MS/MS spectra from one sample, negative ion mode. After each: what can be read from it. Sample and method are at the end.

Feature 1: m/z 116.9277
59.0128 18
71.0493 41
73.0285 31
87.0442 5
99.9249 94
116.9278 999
Unassigned. The spectrum may be mixed. Retention 3.8 min. Collision energy 30.

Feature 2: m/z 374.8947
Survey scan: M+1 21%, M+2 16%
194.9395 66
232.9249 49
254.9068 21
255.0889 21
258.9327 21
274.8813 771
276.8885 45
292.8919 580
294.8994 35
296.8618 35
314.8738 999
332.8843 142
Likely inorganic or metal-containing ion. (p = 0.80). Retention 3.8 min. Collision energy 30.

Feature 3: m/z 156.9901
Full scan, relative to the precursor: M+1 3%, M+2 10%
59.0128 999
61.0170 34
Mass differences fit H3PO4 to 59.0128. Retention 3.8 min. Collision energy 30.

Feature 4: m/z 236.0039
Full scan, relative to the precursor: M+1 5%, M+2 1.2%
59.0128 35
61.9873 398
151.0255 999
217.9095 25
Formula candidates: C7H10NO4S2- (score 0.19, explains 88%). Retention 3.8 min. Collision energy 30.

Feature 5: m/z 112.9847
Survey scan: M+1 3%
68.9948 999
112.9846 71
Likely Trifluoroacetic acid, O=C(O)C(F)(F)F (C2HF3O2, [M-H]-). Likely class: Carboxylic acids and derivatives. A better scan would help confirm this. (p = 0.77). Retention 3.8 min. Collision energy 30.
Peaks: 68.9948 CF3- (loss of CO2); 112.9846 C2F3O2- precursor
Ranked candidates for C2HF3O2 [M-H]-: 0.77 Trifluoroacetic acid, O=C(O)C(F)(F)F; 0.23 other

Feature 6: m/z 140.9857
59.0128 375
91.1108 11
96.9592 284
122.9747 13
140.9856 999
Tentative composition C2H5O5S-. (p = 0.89) The spectrum may be mixed. Retention 3.8 min. Collision energy 30.
Peaks: 59.0128 C2H3O2- (loss of H2O3S); 96.9592 HO4S- (loss of C2H4O); 140.9856 C2H5O5S- precursor

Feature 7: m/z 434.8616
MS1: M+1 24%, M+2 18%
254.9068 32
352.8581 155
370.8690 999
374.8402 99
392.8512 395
Likely inorganic or metal-containing ion. (p = 0.80). Retention 3.8 min. Collision energy 30.

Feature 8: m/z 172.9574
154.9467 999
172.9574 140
Formula candidates: C5H2ClN2OS- (score 0.34, explains 65%). Mass differences fit H2O to 154.9467. Retention 3.8 min. Collision energy 30.

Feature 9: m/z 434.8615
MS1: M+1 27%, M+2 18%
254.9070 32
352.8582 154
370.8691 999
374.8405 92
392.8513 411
Likely inorganic or metal-containing ion. (p = 0.80). Retention 3.8 min. Collision energy 30.

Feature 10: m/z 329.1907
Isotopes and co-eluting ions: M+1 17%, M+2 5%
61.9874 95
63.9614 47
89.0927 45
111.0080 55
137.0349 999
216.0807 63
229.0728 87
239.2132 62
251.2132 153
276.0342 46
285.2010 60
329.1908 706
Formula candidates: C16H29N2O3S- (score 0.86, explains 73%). The first would be C16H30N2O3S as [M-H]-. Under C16H29N2O3S-: peaks explained: 251.2132 C15H27N2O-, 239.2132 C14H27N2O-, 137.0349 C6H5N2O2-, 111.0080 C5H3O3-. Retention 3.8 min. Collision energy 30.

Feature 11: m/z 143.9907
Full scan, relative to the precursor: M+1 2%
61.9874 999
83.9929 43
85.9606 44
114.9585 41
Likely inorganic or metal-containing ion. (p = 0.65). Retention 3.7 min. Collision energy 30.

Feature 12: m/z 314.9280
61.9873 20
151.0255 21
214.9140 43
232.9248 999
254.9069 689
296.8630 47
Likely inorganic or metal-containing ion. (p = 0.80). Retention 3.8 min. Collision energy 30.

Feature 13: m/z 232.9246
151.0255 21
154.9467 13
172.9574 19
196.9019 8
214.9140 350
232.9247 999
Likely inorganic or metal-containing ion. (p = 0.80). Retention 3.8 min. Collision energy 30.

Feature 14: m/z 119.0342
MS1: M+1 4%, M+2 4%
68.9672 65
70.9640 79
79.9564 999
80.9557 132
Tentative composition C4H7O4-. A better scan would help confirm this. Much of the strong signal is not assigned to this ion. Retention 3.8 min. Collision energy 30.

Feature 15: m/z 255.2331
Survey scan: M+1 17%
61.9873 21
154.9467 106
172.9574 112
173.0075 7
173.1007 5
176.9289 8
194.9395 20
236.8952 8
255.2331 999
Tentative composition C16H31O2-. Retention 3.8 min. Collision energy 30.

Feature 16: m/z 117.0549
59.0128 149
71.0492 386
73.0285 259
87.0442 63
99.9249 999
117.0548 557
The ion is C5H9O3-. The spectrum may be mixed. Retention 3.7 min. Collision energy 30.

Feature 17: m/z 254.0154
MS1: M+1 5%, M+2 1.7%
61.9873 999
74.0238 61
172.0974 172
Formula candidates: C7H12NO5S2- (score 0.51, explains 79%). Retention 3.8 min. Collision energy 30.

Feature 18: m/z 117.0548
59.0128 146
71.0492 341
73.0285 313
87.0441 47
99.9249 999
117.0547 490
The ion is C5H9O3-. The spectrum may be mixed. Retention 3.8 min. Collision energy 30.

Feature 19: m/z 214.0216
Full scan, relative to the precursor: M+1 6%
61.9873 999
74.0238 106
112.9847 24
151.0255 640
Formula candidates: C5H12NO4S2- (score 0.25, explains 88%). Retention 3.8 min. Collision energy 30.

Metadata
Sample origin: Mus musculus
Mass spectrometer: Thermo Q Exactive HF-X Orbitrap
Material: Liver
Extract: acetonitrile/methanol/water 4/4/2
Method: HILIC negative mode
Treatment: fasting 18 h
Genotype: hepatic Pptc7 knockout
Sample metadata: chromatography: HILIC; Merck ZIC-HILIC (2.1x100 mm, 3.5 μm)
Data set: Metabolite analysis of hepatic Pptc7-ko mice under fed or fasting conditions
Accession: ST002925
